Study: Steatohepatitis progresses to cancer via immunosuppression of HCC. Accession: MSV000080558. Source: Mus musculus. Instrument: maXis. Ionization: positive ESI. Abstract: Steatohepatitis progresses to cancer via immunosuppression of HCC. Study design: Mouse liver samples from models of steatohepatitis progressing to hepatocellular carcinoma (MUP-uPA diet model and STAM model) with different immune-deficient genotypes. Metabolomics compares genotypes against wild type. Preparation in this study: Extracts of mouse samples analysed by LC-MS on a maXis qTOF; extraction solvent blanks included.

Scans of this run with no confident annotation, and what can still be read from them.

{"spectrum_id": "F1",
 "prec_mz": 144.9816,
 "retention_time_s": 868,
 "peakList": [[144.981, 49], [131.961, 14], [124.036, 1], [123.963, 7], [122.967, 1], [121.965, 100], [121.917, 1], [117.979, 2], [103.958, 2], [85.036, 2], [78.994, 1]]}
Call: Likely inorganic or metal-containing ion. Estimated probability 0.80.

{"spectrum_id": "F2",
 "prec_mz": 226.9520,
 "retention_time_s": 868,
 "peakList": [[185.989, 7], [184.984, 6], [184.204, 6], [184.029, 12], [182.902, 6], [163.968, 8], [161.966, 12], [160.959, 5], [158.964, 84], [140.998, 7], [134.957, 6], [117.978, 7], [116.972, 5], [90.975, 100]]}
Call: Likely inorganic or metal-containing ion. Estimated probability 0.80.

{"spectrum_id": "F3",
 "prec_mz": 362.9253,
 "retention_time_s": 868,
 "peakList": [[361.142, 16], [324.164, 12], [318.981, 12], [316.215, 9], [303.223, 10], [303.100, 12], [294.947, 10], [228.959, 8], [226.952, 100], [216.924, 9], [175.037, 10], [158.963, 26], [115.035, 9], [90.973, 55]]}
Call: Likely inorganic or metal-containing ion. A better scan would help confirm this. Estimated probability 0.68.

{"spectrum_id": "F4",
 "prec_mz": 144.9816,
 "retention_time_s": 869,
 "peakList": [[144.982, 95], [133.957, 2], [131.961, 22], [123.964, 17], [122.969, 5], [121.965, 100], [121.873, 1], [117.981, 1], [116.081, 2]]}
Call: Likely inorganic or metal-containing ion. Estimated probability 0.80.

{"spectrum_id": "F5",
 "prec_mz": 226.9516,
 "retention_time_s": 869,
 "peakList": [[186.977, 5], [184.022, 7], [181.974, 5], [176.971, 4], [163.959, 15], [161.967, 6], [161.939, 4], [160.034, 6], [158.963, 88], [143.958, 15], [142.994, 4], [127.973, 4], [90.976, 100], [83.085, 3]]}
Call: Likely inorganic or metal-containing ion. Estimated probability 0.80.

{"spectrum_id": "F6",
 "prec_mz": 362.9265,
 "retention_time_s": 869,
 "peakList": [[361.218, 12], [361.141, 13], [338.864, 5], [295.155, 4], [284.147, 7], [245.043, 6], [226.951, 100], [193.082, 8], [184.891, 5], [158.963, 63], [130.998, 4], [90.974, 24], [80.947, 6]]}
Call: Likely inorganic or metal-containing ion. Estimated probability 0.80.

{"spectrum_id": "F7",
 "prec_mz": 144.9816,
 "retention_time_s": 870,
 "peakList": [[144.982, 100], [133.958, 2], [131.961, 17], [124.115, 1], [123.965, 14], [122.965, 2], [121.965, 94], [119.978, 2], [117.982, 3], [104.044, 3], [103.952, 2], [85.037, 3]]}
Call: Likely inorganic or metal-containing ion. Estimated probability 0.80.

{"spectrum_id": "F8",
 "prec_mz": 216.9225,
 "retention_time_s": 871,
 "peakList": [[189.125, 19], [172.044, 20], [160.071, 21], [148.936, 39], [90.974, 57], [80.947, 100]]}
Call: Likely inorganic or metal-containing ion. Estimated probability 0.80.

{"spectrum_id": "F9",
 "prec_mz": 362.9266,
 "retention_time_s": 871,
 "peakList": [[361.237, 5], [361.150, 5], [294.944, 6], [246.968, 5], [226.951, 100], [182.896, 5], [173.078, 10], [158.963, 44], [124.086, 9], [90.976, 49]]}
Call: Likely inorganic or metal-containing ion. Estimated probability 0.80.

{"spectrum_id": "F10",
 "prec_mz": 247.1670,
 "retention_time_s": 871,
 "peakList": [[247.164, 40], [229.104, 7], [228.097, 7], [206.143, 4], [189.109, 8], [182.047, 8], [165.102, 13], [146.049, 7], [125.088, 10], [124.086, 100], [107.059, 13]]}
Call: Best ion formula, uncertain: C12H19N6+. A better scan would help confirm this. Estimated probability 0.90.

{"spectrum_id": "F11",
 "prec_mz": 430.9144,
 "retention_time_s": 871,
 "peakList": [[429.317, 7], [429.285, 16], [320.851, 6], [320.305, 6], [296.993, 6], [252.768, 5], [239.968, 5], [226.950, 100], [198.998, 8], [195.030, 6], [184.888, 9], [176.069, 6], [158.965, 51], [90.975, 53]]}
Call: Likely inorganic or metal-containing ion. Estimated probability 0.80.

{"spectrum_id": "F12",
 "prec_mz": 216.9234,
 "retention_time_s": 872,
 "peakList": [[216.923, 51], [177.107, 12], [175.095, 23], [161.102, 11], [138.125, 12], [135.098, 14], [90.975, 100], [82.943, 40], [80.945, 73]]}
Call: Likely salt cluster ion: C2O2ClF3Na3+. Estimated probability 0.97.

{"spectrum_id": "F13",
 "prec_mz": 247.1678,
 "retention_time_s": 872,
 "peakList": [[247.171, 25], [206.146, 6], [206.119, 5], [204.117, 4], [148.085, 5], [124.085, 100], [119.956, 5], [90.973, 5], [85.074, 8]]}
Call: Best ion formula, uncertain: C12H19N6+. A better scan would help confirm this.

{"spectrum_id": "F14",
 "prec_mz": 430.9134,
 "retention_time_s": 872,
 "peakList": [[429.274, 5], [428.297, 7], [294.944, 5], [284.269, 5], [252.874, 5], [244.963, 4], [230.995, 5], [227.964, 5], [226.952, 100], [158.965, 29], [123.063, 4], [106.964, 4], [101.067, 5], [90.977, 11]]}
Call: Likely inorganic or metal-containing ion. Estimated probability 0.80.

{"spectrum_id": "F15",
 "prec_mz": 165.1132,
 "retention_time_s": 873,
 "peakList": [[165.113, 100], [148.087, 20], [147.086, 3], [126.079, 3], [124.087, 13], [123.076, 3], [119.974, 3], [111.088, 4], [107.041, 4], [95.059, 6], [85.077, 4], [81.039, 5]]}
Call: Neutral losses: NH3 to 148.087. Best ion formula, uncertain: C8H13N4+. A better scan would help confirm this.

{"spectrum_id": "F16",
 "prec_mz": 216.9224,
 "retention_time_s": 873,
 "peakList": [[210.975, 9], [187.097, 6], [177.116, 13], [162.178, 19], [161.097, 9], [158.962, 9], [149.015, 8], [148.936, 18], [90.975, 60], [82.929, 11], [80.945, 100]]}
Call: Likely inorganic or metal-containing ion. Estimated probability 0.80.

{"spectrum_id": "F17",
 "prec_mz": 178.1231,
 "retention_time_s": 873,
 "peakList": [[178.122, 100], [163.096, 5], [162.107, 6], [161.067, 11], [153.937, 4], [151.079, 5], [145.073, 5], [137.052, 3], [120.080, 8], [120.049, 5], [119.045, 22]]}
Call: C11H16NO+; most likely C11H15NO as [M+H]+. No structure assigned.

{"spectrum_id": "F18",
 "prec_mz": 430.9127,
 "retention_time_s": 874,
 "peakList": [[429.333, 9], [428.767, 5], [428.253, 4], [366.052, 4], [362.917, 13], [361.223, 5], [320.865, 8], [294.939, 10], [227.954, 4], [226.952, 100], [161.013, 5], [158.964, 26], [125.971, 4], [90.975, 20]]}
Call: Likely inorganic or metal-containing ion. Estimated probability 0.80.

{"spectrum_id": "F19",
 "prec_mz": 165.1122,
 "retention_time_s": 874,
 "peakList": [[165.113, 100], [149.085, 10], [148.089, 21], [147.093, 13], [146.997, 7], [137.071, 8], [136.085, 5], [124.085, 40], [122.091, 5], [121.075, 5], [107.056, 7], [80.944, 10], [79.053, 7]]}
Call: Fragments with one fitting formula: 121.075 C7H9N2+. Formula: undetermined. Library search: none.

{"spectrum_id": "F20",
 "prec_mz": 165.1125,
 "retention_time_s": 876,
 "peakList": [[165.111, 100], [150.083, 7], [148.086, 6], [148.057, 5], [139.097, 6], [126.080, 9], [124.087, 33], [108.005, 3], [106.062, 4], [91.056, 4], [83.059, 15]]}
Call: Neutral losses: NH3 to 148.086. Best ion formula, uncertain: C6H14N4Na+. A better scan would help confirm this. Estimated probability 0.65.

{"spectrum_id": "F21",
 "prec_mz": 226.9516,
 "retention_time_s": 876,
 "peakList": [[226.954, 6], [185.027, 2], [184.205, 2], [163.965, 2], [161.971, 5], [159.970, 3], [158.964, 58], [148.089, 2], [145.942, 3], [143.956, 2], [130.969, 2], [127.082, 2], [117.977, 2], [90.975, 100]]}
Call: Likely inorganic or metal-containing ion. Estimated probability 0.80.

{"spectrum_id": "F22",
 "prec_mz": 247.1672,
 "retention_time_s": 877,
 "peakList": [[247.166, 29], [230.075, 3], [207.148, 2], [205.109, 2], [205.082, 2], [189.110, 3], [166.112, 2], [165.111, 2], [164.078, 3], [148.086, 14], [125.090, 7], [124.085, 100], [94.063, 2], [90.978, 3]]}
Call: Best ion formula, uncertain: C12H19N6+. A better scan would help confirm this.

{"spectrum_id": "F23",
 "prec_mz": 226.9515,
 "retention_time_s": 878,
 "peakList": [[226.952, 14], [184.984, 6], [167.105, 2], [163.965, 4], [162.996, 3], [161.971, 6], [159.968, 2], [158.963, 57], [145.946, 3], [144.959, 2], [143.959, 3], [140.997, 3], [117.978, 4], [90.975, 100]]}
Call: Likely inorganic or metal-containing ion. Estimated probability 0.80.

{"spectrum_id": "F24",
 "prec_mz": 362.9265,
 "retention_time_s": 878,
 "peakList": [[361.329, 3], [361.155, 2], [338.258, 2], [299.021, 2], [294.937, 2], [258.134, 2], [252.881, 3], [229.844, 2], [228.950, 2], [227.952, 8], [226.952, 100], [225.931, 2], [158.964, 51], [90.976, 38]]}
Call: Likely inorganic or metal-containing ion. Estimated probability 0.80.

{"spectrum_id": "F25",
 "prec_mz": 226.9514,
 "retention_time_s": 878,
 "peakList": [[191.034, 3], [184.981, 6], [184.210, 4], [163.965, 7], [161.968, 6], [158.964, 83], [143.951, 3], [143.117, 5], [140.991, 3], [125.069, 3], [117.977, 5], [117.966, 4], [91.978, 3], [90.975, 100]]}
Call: Likely inorganic or metal-containing ion. Estimated probability 0.80.

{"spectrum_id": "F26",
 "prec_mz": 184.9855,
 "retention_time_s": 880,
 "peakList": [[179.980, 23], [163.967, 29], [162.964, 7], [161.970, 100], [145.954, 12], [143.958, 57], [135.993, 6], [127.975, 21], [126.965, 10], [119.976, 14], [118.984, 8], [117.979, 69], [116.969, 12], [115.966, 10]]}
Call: Likely inorganic or metal-containing ion. Estimated probability 0.80.

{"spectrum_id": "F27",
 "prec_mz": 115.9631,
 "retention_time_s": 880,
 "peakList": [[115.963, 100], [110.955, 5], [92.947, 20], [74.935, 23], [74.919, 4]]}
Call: Likely inorganic or metal-containing ion. Estimated probability 0.80.

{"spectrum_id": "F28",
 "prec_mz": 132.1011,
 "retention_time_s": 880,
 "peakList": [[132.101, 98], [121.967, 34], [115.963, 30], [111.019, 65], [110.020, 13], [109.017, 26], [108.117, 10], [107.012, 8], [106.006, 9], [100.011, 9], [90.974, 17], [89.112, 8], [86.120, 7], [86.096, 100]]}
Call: Neutral losses: CH2O2 to 86.096. Fragments with one fitting formula: 86.096 C5H12N+. Formula: undetermined. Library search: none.

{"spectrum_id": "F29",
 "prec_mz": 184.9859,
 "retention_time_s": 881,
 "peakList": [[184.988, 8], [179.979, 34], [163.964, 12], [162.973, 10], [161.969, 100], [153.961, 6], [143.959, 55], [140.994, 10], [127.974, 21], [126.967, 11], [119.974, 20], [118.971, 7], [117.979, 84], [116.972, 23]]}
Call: Likely inorganic or metal-containing ion. Estimated probability 0.80.
